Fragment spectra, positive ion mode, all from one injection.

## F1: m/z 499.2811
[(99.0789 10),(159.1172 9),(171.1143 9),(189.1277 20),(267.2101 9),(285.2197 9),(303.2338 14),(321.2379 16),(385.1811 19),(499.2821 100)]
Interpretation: Ion C25H43N2O6S+, likely [M+H]+ of C25H42N2O6S; structure open. This scan alone may not settle the call. (p = 0.79). Eluted at 264 s.
Structure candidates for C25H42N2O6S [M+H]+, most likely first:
CCCCCC(O)C(C=CC=CC=CCCCCCCC(=O)O)SCC(N)C(=O)NCC(=O)O (in silico): 7%
Leukotriene D-3, CCCCCCCCC=CC=CC=CC(SCC(N)C(=O)NCC(=O)O)C(O)CCCC(=O)O: 4%
other: 89%
Fragment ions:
99.0789 C6H11O+
159.1172 C12H15+
171.1143 C8H15N2O2+
189.1277 C13H17O+
267.2101 C20H27+
499.2821 C25H43N2O6S+ (precursor)

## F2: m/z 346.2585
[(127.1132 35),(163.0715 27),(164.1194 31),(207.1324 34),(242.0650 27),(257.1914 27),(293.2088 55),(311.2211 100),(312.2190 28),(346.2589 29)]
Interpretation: Ion formula probably C18H36NO5+. Eluted at 232 s.

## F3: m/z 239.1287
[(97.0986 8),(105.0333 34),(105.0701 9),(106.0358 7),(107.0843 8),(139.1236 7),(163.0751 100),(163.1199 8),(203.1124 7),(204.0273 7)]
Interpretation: Ion C13H19O4+, likely [M+H]+ of C13H18O4; structure open. This scan alone may not settle the call. (p = 0.93). Eluted at 237 s.
Structure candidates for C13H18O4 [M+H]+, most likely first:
1-(2-hydroxypropoxy)propan-2-yl benzoate, CC(O)COCC(C)OC(=O)c1ccccc1: 17%
1-(1-hydroxypropan-2-yloxy)propan-2-yl benzoate, CC(CO)OCC(C)OC(=O)c1ccccc1: 8%
2-(2-hydroxypropoxy)propyl benzoate, CC(O)COC(C)COC(=O)c1ccccc1: 8%
3-(3-hydroxypropoxy)propyl benzoate, O=C(OCCCOCCCO)c1ccccc1: 5%
2-(1-hydroxypropan-2-yloxy)propyl benzoate, CC(CO)OC(C)COC(=O)c1ccccc1: 4%
other: 58%
Fragment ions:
105.0333 C7H5O+
105.0701 C8H9+
107.0843 C8H11+
163.0751 C10H11O2+ (C3H8O2 lost)

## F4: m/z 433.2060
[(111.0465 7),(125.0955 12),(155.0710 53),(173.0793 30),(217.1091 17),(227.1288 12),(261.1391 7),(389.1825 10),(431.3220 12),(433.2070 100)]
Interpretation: Tentatively 1,4,7,14,17,20-hexaoxacyclohexacosane-8,13,21,26-tetrone, O=C1CCCCC(=O)OCCOCCOC(=O)CCCCC(=O)OCCOCCO1 (C20H32O10, [M+H]+). Likely class: Carboxylic acids and derivatives. This scan alone may not settle the call. (p = 0.61). Eluted at 246 s.
Structure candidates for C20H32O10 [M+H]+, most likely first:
1,4,7,14,17,20-hexaoxacyclohexacosane-8,13,21,26-tetrone, O=C1CCCCC(=O)OCCOCCOC(=O)CCCCC(=O)OCCOCCO1: 61%
other: 39%
Fragment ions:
125.0955 C8H13O+
155.0710 C8H11O3+
173.0793 C8H13O4+
217.1091 C10H17O5+
227.1288 C12H19O4+
389.1825 C18H29O9+ (C2H4O lost)
433.2070 C20H33O10+ (precursor)

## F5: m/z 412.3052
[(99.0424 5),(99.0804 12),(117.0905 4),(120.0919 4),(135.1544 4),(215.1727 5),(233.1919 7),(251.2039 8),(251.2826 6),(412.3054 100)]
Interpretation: Ion formula probably C23H42NO5+. This scan alone may not settle the call. Eluted at 278 s.

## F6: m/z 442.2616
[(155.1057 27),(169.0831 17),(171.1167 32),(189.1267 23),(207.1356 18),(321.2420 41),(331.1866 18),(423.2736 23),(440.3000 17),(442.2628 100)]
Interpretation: Ion C23H40NO5S+, likely [M+H]+ of C23H39NO5S; structure open. This scan alone may not settle the call. (p = 0.79). Eluted at 268 s.
Fragment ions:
155.1057 C9H15O2+
171.1167 C13H15+
189.1267 C13H17O+
321.2420 C20H33O3+
442.2628 C23H40NO5S+ (precursor)

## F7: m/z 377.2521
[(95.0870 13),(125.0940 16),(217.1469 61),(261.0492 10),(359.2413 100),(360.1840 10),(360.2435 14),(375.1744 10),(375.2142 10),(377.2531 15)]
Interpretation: Ion formula probably C19H37O7+. Eluted at 240 s.
Fragment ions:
95.0870 C7H11+
359.2413 C19H35O6+ (H2O lost)
377.2531 C19H37O7+ (precursor)

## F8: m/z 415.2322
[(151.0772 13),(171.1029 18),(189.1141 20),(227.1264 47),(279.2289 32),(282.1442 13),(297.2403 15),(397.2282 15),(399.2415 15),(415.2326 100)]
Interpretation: Ion formula C21H35O8+; adduct and structure open. This scan alone may not settle the call. Eluted at 259 s.

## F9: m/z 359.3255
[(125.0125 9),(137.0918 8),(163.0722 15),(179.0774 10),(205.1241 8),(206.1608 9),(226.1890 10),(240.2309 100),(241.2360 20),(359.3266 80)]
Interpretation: Tentatively CCCCCCCCCCCC(=O)NCCC[N+](C)(C)CC(O)CO or a related isomer (C20H43N2O3, [M]+). Likely class: Fatty Acyls. This scan alone may not settle the call. (p = 0.69). Eluted at 269 s.
Structure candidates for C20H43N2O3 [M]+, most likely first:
CCCCCCCCCCCC(=O)NCCC[N+](C)(C)CC(O)CO: 69%
other: 31%
Fragment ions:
137.0918 C4H13N2O3+
240.2309 C15H30NO+
359.3266 C20H43N2O3+ (precursor)

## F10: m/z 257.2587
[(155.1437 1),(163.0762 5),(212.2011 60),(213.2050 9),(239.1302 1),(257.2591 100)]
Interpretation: [M+H]+ of C15H32N2O, probably N-[3-(dimethylamino)propyl]decanamide, CCCCCCCCCC(=O)NCCCN(C)C. (p = 0.70). Eluted at 243 s.
Structure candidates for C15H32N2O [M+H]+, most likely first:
N-[3-(dimethylamino)propyl]decanamide, CCCCCCCCCC(=O)NCCCN(C)C: 70%
other: 30%
Fragment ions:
212.2011 C13H26NO+ (C2H7N lost)
257.2591 C15H33N2O+ (precursor)

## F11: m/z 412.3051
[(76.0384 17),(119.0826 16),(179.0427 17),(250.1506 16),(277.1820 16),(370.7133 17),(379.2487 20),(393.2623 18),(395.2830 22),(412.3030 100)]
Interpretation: Ion formula probably C23H42NO5+. This scan alone may not settle the call. Much of the strong signal is not assigned to this ion. Eluted at 279 s.

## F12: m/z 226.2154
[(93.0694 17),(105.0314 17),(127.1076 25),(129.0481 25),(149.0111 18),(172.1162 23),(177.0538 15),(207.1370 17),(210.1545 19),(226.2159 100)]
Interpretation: Ion formula probably C14H28NO+. May be an in-source fragment. Eluted at 274 s.

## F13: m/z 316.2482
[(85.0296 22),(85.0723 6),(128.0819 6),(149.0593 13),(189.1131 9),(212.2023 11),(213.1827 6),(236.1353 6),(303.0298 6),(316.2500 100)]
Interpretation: Ion formula probably C17H34NO4+. Eluted at 262 s.

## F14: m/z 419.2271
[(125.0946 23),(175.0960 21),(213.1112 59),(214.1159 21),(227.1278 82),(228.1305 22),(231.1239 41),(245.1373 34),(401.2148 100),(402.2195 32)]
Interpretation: Ion formula probably C20H35O9+. Eluted at 247 s.
Fragment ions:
125.0946 C8H13O+
175.0960 C8H15O4+
213.1112 C11H17O4+
227.1278 C12H19O4+
231.1239 C11H19O5+
245.1373 C12H21O5+
401.2148 C20H33O8+ (H2O lost)

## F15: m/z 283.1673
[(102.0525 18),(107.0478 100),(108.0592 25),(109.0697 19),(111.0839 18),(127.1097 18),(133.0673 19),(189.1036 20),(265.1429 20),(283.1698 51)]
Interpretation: Ion formula probably C19H23O2+. This scan alone may not settle the call. Much of the strong signal is not assigned to this ion. Eluted at 262 s.

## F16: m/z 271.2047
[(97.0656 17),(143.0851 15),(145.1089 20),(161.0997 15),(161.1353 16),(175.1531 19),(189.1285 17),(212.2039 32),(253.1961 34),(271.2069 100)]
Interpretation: Ion formula probably C19H27O+. Eluted at 240 s.

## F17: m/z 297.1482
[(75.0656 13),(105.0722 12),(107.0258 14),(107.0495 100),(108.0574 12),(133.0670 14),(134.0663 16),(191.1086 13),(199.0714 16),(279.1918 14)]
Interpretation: Ion C19H21O3+, likely [M+H]+ of C19H20O3; structure open. Much of the strong signal is not assigned to this ion. Eluted at 264 s.

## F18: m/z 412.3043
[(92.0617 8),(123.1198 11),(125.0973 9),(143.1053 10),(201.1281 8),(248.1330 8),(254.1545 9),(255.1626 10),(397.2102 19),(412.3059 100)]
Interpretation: Ion formula probably C23H42NO5+. This scan alone may not settle the call. Eluted at 266 s.

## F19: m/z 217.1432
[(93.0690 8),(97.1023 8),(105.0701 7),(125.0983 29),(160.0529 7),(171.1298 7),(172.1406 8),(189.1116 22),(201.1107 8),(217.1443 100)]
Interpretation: Ion C11H21O4+, likely [M+H]+ of C11H20O4; structure open. Eluted at 258 s.

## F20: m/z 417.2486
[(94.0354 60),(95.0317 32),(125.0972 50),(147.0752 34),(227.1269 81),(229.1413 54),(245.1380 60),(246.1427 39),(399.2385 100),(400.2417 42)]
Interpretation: Ion formula probably C21H37O8+. This scan alone may not settle the call. Eluted at 282 s.

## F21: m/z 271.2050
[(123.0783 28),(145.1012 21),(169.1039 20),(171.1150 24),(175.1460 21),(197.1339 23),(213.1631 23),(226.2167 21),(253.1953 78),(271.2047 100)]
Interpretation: Ion formula C19H27O+; adduct and structure open. Much of the strong signal is not assigned to this ion. Eluted at 243 s.

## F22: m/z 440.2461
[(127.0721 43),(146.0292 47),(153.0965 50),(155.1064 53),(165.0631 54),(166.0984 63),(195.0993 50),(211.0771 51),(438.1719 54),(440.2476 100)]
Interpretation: Ion formula probably C23H38NO5S+. This scan alone may not settle the call. (p = 0.80). Eluted at 266 s.
Structure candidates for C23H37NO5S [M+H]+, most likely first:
14,15-LTE4 (LMFA03020033), CCCCCC(O)C(C=CC=CC=CCC=CCCCC(=O)O)SCC(N)C(=O)O: 22%
other: 78%
Fragment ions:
155.1064 C9H15O2+
440.2476 C23H38NO5S+ (precursor)

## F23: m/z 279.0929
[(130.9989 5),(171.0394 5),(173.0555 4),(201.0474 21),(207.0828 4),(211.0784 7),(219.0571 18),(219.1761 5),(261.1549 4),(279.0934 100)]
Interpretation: Tentatively Triphenylphosphine oxide, O=P(c1ccccc1)(c1ccccc1)c1ccccc1 (C18H15OP, [M+H]+). Eluted at 271 s.

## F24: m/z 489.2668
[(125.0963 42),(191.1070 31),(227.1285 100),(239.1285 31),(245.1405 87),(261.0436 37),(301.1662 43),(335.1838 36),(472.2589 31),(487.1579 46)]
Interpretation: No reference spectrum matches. Formula: undetermined. Eluted at 257 s.

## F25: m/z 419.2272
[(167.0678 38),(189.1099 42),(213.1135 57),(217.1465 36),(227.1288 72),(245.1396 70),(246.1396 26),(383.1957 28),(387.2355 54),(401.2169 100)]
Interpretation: Ion formula probably C20H35O9+. This scan alone may not settle the call. Eluted at 248 s.

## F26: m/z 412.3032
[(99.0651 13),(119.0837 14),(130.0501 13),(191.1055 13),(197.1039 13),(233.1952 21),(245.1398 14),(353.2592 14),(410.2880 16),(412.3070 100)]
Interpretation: Ion formula probably C23H42NO5+. This scan alone may not settle the call. Eluted at 282 s.

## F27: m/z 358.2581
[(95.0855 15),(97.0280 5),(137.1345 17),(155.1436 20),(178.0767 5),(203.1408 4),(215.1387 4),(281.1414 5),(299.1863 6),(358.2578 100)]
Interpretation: Ion formula probably C19H36NO5+. This scan alone may not settle the call. Eluted at 244 s.

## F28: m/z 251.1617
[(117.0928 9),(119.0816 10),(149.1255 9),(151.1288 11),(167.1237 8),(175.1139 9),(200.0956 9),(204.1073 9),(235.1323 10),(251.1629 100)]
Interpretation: Ion formula probably C15H23O3+. This scan alone may not settle the call. Eluted at 234 s.

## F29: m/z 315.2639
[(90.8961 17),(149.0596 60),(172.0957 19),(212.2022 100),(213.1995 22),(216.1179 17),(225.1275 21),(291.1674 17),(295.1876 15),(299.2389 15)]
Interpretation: Ion formula C17H35N2O3+; adduct and structure open. This scan alone may not settle the call. Much of the strong signal is not assigned to this ion. Eluted at 253 s.

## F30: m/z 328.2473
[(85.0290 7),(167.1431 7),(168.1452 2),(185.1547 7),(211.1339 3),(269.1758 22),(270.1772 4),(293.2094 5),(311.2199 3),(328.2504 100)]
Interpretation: Ion C18H34NO4+, likely [M+H]+ of C18H33NO4; structure open. (p = 0.80). Eluted at 266 s.
Fragment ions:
85.0290 C4H5O2+
167.1431 C11H19O+
185.1547 C11H21O2+
211.1339 C12H19O3+
269.1758 C15H25O4+ (C3H9N lost)
293.2094 C18H29O3+ (H2O + NH3 lost)
311.2199 C18H31O4+ (NH3 lost)
328.2504 C18H34NO4+ (precursor)

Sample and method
Source: Homo sapiens
Acquired on: maXis
Preparation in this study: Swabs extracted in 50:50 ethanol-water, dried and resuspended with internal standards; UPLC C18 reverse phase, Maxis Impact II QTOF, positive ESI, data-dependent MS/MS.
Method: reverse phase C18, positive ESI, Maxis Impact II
Material: skin swab, armpit
Clinical group: healthy
Time: Week 12
Project: Lululemon clothes study
Tags: clothes, beauty
